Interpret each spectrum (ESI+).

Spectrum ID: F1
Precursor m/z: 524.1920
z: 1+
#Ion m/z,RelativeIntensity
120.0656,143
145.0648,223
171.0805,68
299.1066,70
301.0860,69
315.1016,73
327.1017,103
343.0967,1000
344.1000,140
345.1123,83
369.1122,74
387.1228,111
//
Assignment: Ion formula probably C28H30NO9+. (p = 0.72). It comes off at 4.0 min.
Peak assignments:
120.0656 C4H10NO3+
145.0648 C10H9O+
171.0805 C12H11O+
299.1066 C21H15O2+
301.0860 C20H13O3+
315.1016 C21H15O3+
327.1017 C22H15O3+
343.0967 C22H15O4+
345.1123 C22H17O4+
387.1228 C24H19O5+

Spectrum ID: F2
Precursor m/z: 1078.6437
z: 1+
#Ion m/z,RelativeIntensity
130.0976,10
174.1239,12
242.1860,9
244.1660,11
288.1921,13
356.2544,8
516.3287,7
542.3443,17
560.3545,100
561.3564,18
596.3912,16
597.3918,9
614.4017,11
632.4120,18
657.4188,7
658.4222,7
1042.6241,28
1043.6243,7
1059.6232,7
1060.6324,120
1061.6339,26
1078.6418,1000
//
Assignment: Losses from the precursor: H2O to 1060.6324, 2 H2O to 1042.6241. By mass alone: 174.1239 C7H16N3O2+, 130.0976 C5H12N3O+. It comes off at 4.0 min.

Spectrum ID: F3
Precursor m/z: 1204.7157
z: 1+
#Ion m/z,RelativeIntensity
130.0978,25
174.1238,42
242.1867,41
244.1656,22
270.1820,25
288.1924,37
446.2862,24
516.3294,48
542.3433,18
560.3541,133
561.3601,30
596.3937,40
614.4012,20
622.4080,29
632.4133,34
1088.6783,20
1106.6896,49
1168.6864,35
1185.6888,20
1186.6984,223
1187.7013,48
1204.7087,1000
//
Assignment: By mass alone: 174.1238 C7H16N3O2+, 130.0978 C5H12N3O+. It comes off at 4.0 min.

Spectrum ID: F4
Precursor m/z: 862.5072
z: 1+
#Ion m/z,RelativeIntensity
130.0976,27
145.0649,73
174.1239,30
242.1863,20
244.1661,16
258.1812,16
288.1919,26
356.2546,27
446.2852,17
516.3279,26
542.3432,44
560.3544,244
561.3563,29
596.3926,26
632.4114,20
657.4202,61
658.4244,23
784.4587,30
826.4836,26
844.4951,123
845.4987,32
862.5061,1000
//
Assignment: Losses from the precursor: H2O to 844.4951, C6H6 to 784.4587. By mass alone: 174.1239 C7H16N3O2+, 130.0976 C5H12N3O+. It comes off at 4.0 min.

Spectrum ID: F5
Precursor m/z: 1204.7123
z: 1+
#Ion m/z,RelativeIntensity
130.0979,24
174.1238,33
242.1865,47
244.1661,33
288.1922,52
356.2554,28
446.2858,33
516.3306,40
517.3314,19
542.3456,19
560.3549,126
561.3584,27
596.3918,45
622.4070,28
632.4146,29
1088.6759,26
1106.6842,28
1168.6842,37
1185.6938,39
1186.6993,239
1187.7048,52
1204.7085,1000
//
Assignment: Losses from the precursor: H2O to 1186.6993. By mass alone: 174.1238 C7H16N3O2+, 130.0979 C5H12N3O+. It comes off at 4.0 min.

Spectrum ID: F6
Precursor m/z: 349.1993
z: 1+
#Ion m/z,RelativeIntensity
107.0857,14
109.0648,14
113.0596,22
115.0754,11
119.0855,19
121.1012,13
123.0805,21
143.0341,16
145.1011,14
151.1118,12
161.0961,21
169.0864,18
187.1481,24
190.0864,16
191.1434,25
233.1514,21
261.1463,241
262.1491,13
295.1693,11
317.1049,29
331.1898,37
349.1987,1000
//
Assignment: Losses from the precursor: H2O to 331.1898. By mass alone: 169.0864 C9H13O3+, 145.1011 C11H13+, 143.0341 C6H7O4+, 123.0805 C8H11O+, 121.1012 C9H13+, 119.0855 C9H11+, 113.0596 C6H9O2+, 109.0648 C7H9O+, 107.0857 C8H11+. It comes off at 4.0 min.

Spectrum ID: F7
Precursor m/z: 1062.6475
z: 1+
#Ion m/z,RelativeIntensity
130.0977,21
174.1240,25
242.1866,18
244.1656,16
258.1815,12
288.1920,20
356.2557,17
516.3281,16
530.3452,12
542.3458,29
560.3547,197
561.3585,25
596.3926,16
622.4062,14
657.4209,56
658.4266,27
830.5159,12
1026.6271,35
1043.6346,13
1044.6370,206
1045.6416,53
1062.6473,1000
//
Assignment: Losses from the precursor: H2O to 1044.6370, 2 H2O to 1026.6271. By mass alone: 174.1240 C7H16N3O2+, 130.0977 C5H12N3O+. It comes off at 4.0 min.

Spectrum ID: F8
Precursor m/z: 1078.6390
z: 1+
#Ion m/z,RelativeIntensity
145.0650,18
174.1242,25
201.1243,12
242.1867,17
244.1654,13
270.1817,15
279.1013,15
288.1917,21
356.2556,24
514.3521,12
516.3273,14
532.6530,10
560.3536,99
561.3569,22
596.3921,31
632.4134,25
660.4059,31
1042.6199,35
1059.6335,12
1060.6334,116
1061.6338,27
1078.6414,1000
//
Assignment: Losses from the precursor: 2 H2O to 1042.6199. It comes off at 4.1 min.

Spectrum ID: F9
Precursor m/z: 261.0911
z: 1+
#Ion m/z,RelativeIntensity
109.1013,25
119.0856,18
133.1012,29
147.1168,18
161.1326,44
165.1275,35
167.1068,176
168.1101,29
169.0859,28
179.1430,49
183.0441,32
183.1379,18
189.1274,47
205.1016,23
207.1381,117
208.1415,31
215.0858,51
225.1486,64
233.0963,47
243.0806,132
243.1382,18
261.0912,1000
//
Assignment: Composition C18H13O2+; not identified further. A better scan would help confirm this. It comes off at 4.1 min.

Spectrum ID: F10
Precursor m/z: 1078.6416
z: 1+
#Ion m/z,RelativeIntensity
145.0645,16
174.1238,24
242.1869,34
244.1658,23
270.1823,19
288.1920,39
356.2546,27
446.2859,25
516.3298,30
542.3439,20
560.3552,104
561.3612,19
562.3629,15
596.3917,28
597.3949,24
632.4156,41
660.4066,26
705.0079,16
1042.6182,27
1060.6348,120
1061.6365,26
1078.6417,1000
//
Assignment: Losses from the precursor: 2 H2O to 1042.6182. By mass alone: 174.1238 C7H16N3O2+. It comes off at 4.1 min.

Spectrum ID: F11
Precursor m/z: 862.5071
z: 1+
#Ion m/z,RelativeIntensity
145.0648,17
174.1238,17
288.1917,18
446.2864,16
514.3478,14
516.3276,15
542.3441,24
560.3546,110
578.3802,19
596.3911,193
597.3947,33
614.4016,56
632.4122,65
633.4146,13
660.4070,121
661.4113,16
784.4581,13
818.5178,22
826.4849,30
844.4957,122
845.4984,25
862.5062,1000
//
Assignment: Losses from the precursor: H2O to 844.4957, 2 H2O to 826.4849, CO2 to 818.5178. By mass alone: 174.1238 C7H16N3O2+. It comes off at 4.1 min.

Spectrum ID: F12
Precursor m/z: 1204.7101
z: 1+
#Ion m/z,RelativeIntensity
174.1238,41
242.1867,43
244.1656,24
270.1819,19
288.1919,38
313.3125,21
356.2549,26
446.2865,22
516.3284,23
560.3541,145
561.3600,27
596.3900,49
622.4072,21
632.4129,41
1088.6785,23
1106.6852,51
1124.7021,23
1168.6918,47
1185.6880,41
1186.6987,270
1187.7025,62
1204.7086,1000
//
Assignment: Losses from the precursor: H2O to 1186.6987, 2 H2O to 1168.6918. By mass alone: 174.1238 C7H16N3O2+. It comes off at 4.1 min.

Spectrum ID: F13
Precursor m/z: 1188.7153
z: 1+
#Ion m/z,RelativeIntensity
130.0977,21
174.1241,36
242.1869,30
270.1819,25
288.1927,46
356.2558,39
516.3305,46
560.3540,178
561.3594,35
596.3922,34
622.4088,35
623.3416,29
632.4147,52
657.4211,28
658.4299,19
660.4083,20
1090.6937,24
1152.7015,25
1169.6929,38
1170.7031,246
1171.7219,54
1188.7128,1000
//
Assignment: Losses from the precursor: H2O to 1170.7031. By mass alone: 130.0977 C5H12N3O+. It comes off at 4.1 min.

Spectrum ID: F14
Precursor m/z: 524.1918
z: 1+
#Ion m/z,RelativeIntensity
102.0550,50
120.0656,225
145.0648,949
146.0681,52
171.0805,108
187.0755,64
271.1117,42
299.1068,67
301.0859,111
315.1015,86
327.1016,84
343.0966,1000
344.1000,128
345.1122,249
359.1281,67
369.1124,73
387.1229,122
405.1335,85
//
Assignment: Ion formula probably C28H30NO9+. (p = 0.72). It comes off at 4.1 min.
Peak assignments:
102.0550 C4H8NO2+
120.0656 C4H10NO3+
145.0648 C10H9O+
171.0805 C12H11O+
187.0755 C12H11O2+
271.1117 C20H15O+
299.1068 C21H15O2+
301.0859 C20H13O3+
315.1015 C21H15O3+
327.1016 C22H15O3+
343.0966 C22H15O4+
345.1122 C22H17O4+
359.1281 C23H19O4+
387.1229 C24H19O5+
405.1335 C24H21O6+

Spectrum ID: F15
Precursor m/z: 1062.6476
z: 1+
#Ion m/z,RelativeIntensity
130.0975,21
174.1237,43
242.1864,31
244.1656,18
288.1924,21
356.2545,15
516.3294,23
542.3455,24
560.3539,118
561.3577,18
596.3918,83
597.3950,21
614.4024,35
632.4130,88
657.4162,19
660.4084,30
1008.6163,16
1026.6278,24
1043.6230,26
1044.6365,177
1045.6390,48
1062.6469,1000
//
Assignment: Losses from the precursor: H2O to 1044.6365, 2 H2O to 1026.6278. By mass alone: 174.1237 C7H16N3O2+, 130.0975 C5H12N3O+. It comes off at 4.1 min.

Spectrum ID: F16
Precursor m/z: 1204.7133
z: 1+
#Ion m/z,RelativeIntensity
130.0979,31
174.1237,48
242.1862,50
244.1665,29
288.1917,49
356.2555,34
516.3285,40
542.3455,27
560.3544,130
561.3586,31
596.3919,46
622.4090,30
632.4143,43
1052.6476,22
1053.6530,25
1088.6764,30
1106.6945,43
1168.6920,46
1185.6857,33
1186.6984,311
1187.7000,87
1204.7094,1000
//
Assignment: Losses from the precursor: 2 H2O to 1168.6920. By mass alone: 174.1237 C7H16N3O2+. It comes off at 4.1 min.

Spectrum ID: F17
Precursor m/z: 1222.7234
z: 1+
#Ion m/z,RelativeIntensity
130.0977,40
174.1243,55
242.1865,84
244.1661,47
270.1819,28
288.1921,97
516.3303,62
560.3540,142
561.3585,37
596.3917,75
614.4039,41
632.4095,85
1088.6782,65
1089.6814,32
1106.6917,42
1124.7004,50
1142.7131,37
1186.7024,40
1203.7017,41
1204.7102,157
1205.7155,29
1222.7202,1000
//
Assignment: Losses from the precursor: H2O to 1204.7102, 2 H2O to 1186.7024. By mass alone: 130.0977 C5H12N3O+. It comes off at 4.2 min.

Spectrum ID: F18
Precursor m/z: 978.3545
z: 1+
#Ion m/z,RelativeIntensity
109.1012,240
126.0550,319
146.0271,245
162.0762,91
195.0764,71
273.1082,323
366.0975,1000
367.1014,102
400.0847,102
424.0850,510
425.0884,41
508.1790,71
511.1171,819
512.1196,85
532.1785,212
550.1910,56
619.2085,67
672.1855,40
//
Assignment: By mass alone: 162.0762 C6H12NO4+, 126.0550 C6H8NO2+, 109.1012 C8H13+. It comes off at 4.2 min.

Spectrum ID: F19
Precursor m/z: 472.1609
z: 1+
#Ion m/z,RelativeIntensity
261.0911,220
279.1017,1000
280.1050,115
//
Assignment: Tentatively Echoside C, O=C(O)C1OC(Oc2c(-c3ccccc3)cc(O)c(-c3ccccc3)c2O)C(O)C(O)C1O or a related isomer (C24H22O9, [M+NH4]+). (p = 0.65). It comes off at 4.2 min.
Chance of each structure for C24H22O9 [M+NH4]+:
O=C(O)C1OC(Oc2cc(-c3ccccc3)c(O)c(O)c2-c2ccccc2)C(O)C(O)C1O: 0.17
Echoside C, O=C(O)C1OC(Oc2c(-c3ccccc3)cc(O)c(-c3ccccc3)c2O)C(O)C(O)C1O: 0.13
other: 0.70
Peak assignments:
261.0911 C18H13O2+
279.1017 C18H15O3+

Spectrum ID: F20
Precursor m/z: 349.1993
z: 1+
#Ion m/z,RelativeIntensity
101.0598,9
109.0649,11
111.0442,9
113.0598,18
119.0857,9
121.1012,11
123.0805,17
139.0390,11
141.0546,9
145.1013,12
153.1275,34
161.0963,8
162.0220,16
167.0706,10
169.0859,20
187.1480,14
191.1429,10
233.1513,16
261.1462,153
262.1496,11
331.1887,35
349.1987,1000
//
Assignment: Losses from the precursor: H2O to 331.1887. By mass alone: 167.0706 C9H11O3+, 153.1275 C10H17O+, 145.1013 C11H13+, 141.0546 C7H9O3+, 139.0390 C7H7O3+, 123.0805 C8H11O+, 121.1012 C9H13+, 119.0857 C9H11+, 113.0598 C6H9O2+, 111.0442 C6H7O2+, 109.0649 C7H9O+, 101.0598 C5H9O2+. Tentative formulas, best first: C18H30NaO5+ (91% of fragment height). It comes off at 4.2 min.

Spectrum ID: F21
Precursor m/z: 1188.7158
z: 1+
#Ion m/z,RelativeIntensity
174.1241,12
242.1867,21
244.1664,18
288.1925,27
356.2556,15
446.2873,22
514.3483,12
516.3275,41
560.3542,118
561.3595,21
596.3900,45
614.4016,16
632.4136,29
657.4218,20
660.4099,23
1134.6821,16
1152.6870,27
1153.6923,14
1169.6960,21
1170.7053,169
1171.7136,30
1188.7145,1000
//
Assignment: Losses from the precursor: H2O to 1170.7053. It comes off at 4.2 min.

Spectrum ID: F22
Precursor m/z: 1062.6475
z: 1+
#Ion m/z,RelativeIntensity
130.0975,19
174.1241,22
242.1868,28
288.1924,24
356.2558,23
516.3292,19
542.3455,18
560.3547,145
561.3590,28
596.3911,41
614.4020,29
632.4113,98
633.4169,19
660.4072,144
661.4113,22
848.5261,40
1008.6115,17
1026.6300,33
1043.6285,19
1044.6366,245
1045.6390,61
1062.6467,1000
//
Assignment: Losses from the precursor: H2O to 1044.6366. By mass alone: 130.0975 C5H12N3O+. It comes off at 4.2 min.

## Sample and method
Organism: Streptomyces sp.
Acquired on: Q Exactive
Extract: methanol
Method: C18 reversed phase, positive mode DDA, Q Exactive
Material: culture extract
Medium: ISP-2 agar
Time: 14 days
Title: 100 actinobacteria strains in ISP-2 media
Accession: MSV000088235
